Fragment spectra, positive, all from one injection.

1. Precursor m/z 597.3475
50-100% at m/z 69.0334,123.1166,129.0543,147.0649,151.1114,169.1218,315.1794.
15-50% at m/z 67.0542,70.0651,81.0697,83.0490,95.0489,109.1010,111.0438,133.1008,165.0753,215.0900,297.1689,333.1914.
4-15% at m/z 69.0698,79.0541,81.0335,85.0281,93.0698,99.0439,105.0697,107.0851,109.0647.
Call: Candidate ion formulas, none certain: C29H49N4O9+ (score 0.81, explains 100%). If right, neutral C29H48N4O9, [M+H]+. Assuming C29H49N4O9+: assigned ions: 169.1218 C10H17O2+, 151.1114 C10H15O+, 69.0334 C4H5O+. Retention time: 5.3 min.

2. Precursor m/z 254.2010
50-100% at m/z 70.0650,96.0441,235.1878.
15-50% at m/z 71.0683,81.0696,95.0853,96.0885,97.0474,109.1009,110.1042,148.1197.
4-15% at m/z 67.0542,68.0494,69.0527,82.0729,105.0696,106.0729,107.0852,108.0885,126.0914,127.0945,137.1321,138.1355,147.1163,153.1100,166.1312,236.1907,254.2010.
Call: Not annotated. Retention time: 5.4 min.

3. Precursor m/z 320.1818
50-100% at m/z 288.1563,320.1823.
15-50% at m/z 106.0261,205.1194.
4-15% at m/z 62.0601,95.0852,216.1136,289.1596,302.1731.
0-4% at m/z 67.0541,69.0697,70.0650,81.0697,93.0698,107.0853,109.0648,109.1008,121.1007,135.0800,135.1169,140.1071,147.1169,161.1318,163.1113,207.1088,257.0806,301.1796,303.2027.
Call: Precursor loses CH4O to 288.1563. Fragments with one fitting formula: 95.0852 C7H11+, 70.0650 C4H8N+, 62.0601 C2H8NO+. Retention time: 5.4 min.

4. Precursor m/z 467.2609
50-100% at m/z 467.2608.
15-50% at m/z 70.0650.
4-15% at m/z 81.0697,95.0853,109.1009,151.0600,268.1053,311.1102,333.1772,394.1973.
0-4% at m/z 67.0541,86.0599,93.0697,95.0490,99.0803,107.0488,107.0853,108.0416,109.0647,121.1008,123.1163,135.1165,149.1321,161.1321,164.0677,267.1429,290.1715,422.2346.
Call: Fragments with one fitting formula: 151.0600 C5H11O5+, 95.0853 C7H11+, 70.0650 C4H8N+. Commonly read as 70.0650 (proline immonium), though other structures fit. Retention time: 5.5 min.

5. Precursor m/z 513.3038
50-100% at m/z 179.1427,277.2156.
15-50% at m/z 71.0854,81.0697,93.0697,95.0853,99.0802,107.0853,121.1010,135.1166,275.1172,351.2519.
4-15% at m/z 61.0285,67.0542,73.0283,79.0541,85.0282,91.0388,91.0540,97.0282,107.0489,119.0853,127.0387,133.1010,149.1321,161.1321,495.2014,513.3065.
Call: Precursor loses C6H10O5 to 351.2519. Tentatively the lipid MGMG 18:3;O (C27H46O10, [M+H-H2O]+). Confidence 0.71. Retention time: 5.5 min.

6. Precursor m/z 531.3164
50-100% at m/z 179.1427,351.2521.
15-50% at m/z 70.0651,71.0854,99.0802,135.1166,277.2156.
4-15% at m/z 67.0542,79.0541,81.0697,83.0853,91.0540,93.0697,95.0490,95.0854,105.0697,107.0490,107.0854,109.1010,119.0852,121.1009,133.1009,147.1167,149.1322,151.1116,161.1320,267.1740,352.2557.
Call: Fragments with one fitting formula: 135.1166 C10H15+, 99.0802 C6H11O+, 70.0651 C4H8N+. Commonly read as 70.0651 (proline immonium), though other structures fit. Candidate ion formulas, none certain: C28H43N4O6+ (score 0.37, explains 100%). Retention time: 5.5 min.

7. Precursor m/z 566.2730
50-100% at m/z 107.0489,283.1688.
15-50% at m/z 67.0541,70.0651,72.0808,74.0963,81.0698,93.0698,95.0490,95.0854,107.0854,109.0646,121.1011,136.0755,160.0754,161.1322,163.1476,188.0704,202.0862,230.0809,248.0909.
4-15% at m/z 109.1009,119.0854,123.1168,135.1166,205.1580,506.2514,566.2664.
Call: Precursor loses C2H4O2 to 506.2514. Peaks explained: 283.1688 C19H23O2+, 160.0754 C10H10NO+, 109.0646 C7H9O+, 107.0489 C7H7O+, 95.0490 C6H7O+, 70.0651 C4H8N+. Tentative composition C32H40NO8+. Confidence 0.59. Retention time: 5.5 min.

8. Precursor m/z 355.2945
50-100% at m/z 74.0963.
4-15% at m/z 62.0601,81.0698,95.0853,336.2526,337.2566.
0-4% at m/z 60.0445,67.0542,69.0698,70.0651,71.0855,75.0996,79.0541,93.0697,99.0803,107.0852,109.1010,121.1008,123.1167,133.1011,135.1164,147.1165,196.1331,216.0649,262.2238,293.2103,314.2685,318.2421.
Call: Fragments: 95.0853 C7H11+, 74.0963 C4H12N+, 62.0601 C2H8NO+. C20H39N2O3+; most likely C20H38N2O3 as [M+H]+. No structure assigned. Confidence 0.83. Retention time: 5.5 min.
Chance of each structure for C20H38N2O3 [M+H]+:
0.38 methyl (Z)-14-(butylcarbamoylamino)tetradec-8-enoate, CCCCNC(=O)NCCCCCC=CCCCCCCC(=O)OC
0.04 N'-(2-hydroxyethyl)octadec-9-enediamide, NC(=O)CCCCCCCC=CCCCCCCCC(=O)NCCO
0.58 other

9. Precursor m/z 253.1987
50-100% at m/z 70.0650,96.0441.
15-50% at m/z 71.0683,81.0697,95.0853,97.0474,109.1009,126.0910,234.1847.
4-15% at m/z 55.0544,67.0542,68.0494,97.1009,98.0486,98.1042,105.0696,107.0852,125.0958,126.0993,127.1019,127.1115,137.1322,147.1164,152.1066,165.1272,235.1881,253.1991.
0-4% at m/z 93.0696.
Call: The ion is C15H26NO2+. What was isolated is the M+1 isotope of that ion. Confidence 0.97. Retention time: 5.6 min.

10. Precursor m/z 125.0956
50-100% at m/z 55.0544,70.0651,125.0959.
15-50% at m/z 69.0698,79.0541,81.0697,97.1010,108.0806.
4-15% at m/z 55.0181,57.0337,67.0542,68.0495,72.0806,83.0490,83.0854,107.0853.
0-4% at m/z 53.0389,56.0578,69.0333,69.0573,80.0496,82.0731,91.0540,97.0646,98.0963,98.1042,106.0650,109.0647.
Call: Precursor loses H2O to 107.0853, CO to 97.1010, C2H6O to 79.0541, C5H8 to 57.0337. Fragments with one fitting formula: 81.0697 C6H9+, 70.0651 C4H8N+, 55.0544 C4H7+. Commonly read as 70.0651 (proline immonium), though other structures fit. Retention time: 5.6 min.

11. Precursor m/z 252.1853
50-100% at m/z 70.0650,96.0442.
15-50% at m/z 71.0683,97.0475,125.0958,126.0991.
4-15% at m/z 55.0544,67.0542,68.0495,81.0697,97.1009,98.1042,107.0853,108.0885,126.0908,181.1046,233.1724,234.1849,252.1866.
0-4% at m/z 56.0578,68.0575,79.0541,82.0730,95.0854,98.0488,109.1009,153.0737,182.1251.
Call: Not annotated. Retention time: 5.6 min.

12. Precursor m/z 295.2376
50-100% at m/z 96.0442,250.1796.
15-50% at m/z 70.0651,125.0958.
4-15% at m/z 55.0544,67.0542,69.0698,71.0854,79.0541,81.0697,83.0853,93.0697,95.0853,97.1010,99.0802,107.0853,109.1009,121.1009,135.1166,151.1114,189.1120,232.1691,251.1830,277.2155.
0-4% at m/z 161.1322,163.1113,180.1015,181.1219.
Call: Precursor loses C2H7N to 250.1796. Fragments with one fitting formula: 125.0958 C8H13O+, 96.0442 C5H6NO+, 70.0651 C4H8N+. Commonly read as 70.0651 (proline immonium), though other structures fit. Candidate ion formulas, none certain: C17H31N2O2+ (score 0.30, explains 88%). Retention time: 5.6 min.

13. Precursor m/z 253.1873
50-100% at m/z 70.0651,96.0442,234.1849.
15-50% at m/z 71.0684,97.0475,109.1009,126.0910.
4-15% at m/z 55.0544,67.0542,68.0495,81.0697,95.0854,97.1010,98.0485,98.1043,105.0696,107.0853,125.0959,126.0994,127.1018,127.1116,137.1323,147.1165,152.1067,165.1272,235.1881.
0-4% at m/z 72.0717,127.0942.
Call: Fragments with one fitting formula: 97.1010 C7H13+, 70.0651 C4H8N+, 55.0544 C4H7+. Commonly read as 70.0651 (proline immonium), though other structures fit. Retention time: 5.6 min.

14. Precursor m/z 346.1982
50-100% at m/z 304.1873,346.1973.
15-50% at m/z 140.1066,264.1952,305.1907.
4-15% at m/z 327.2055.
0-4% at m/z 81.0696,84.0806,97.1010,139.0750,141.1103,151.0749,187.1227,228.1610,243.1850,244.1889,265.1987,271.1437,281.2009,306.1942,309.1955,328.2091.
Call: Precursor loses C2H2O to 304.1873. C18H29NNaO4+; most likely C18H29NO4 as [M+Na]+. No structure assigned. Class: Pyrrolidines. This ion alone may not settle the call. Confidence 0.89. Retention time: 5.7 min.

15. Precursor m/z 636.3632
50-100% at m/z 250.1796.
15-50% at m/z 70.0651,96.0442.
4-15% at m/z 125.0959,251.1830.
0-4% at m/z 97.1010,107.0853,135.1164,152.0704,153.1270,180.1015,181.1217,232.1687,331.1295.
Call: Fragments with one fitting formula: 125.0959 C8H13O+, 96.0442 C5H6NO+, 70.0651 C4H8N+. Commonly read as 70.0651 (proline immonium), though other structures fit. Candidate ion formulas, none certain: C36H50N3O7+ (score 0.22, explains 100%). Retention time: 5.7 min.

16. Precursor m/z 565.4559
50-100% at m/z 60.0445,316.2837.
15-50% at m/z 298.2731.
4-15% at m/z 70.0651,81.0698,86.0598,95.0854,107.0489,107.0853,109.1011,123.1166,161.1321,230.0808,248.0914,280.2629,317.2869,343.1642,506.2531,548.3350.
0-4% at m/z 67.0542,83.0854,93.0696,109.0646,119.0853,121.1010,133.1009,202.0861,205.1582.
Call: Candidate ion formulas, none certain: C33H61N2O5+ (score 0.74, explains 83%). Assuming C33H61N2O5+: fragments: 316.2837 C18H38NO3+, 298.2731 C18H36NO2+, 60.0445 C2H6NO+. Retention time: 5.7 min.

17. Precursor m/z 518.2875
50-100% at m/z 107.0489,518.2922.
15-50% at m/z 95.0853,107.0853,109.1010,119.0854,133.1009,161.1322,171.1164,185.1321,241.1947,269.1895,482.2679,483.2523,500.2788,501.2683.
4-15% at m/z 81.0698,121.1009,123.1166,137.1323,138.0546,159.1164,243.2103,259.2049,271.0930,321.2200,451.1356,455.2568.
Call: Fragments with one fitting formula: 171.1164 C13H15+, 161.1322 C12H17+, 107.0489 C7H7O+. Candidate ion formulas, none certain: C32H40NO5+ (score 0.48, explains 91%); C24H44N3O7S+ (score 0.29, explains 91%). Retention time: 5.7 min.

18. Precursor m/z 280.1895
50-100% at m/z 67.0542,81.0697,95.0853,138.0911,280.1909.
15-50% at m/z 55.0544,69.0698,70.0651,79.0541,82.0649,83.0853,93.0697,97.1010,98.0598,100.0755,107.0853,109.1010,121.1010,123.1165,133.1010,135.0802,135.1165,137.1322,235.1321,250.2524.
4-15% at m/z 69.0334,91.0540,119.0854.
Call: Precursor loses C2H7N to 235.1321. Tentative composition C16H26NO3+. This scan alone may not settle the call. Confidence 0.86. Retention time: 5.8 min.

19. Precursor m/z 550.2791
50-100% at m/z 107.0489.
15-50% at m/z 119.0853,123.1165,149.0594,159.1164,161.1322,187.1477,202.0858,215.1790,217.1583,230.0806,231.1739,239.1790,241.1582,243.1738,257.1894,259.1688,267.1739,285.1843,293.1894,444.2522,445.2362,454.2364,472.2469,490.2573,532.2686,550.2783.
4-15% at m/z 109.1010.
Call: Precursor loses H2O to 532.2686, C2H4O2 to 490.2573. Tentative composition C32H40NO7+. This ion alone may not settle the call. Confidence 0.87. Retention time: 5.9 min.

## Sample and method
Source given for the study: Alternaria
MS platform: Q Exactive
This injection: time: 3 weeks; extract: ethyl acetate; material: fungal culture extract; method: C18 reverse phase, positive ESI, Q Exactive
Dataset: Chemical and Genetic Fungal Diversity
Tags: LCMS, ALTERNARIA
